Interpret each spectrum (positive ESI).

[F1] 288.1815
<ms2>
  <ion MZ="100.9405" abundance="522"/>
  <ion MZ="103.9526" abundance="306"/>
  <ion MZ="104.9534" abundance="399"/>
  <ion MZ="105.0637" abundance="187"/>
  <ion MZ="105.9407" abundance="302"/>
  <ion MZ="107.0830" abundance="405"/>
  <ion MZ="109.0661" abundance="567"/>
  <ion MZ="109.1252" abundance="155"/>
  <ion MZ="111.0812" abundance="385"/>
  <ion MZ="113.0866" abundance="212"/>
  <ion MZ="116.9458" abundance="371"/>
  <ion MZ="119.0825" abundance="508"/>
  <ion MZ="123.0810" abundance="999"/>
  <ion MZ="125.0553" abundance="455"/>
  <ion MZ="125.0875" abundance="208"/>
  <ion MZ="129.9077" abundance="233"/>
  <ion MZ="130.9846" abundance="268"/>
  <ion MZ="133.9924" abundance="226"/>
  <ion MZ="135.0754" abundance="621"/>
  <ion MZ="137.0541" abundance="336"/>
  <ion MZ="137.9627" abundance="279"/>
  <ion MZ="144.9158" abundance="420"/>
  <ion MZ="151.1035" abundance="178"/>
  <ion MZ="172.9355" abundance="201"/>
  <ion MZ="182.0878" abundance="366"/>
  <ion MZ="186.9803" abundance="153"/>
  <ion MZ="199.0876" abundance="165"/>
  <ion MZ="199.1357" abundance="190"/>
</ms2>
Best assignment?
Best ion formula, uncertain: C14H26NO5+. Some main peaks are unassigned, so the spectrum may be mixed. RT = 733 s

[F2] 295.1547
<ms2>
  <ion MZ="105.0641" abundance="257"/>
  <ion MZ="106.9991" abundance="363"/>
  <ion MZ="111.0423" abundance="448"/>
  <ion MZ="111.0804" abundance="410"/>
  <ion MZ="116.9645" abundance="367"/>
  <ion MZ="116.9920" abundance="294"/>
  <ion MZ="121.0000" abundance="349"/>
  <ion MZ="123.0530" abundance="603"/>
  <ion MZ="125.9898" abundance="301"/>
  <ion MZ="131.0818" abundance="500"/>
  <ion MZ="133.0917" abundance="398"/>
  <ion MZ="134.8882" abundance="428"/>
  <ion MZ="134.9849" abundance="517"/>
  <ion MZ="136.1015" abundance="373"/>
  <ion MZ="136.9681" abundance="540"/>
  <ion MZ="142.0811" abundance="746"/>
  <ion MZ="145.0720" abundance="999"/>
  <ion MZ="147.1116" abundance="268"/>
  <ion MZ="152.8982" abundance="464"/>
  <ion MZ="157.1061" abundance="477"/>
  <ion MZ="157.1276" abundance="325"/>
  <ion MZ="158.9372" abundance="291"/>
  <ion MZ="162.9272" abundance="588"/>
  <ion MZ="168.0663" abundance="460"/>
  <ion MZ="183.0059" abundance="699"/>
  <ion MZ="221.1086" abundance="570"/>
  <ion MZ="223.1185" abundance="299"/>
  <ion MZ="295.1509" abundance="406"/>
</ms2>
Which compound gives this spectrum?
No confident match or formula. RT = 731 s

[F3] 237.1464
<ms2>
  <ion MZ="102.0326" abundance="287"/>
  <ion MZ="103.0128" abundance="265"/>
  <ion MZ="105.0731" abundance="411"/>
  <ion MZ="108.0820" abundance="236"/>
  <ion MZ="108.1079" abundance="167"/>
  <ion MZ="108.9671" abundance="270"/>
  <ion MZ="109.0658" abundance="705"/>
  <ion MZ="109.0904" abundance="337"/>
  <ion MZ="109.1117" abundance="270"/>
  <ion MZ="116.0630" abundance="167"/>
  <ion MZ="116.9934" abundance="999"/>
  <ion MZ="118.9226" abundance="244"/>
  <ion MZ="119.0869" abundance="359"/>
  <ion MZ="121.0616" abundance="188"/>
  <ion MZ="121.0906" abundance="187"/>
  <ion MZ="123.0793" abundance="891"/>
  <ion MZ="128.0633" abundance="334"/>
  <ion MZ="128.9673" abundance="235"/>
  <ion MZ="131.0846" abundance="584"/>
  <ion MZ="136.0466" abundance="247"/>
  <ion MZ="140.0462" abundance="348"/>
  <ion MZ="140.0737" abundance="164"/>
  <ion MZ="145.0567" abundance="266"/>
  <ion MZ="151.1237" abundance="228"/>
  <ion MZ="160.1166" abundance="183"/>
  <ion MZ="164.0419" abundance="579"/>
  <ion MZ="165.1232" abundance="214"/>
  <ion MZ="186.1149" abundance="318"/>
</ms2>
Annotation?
Unknown. RT = 732 s

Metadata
Listed for the study as a whole: rat, mouse
Acquired on: 6530 QTOF/MS
Preparation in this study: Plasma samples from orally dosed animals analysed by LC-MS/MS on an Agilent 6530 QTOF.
Time: 2 h
Material: plasma
Data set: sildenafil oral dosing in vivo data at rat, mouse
Keywords: sildenafil, in vivo, oral dosing, rat, mouse
Repository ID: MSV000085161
